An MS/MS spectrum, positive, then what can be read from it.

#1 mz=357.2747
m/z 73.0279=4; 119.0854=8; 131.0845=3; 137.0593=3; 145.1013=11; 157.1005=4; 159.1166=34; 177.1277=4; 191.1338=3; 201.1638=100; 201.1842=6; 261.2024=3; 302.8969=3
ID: Low-mass fragments fit 145.1013 C11H13+, 119.0854 C9H11+. Tentative formulas, best first: C19H37N2O4+ (48% of fragment height). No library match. Retention 4.9 min.

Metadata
Source: Piper
Mass spectrometer: Orbitrap ID-X
Preparation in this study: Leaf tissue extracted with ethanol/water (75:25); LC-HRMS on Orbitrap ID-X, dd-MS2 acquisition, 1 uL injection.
This injection: method: LC-HRMS Orbitrap ID-X, dd-MS2, 1 uL injection; material: leaf; extract: ethanol/water 75:25
Dataset: Piper Plants LC-HRMS Screening
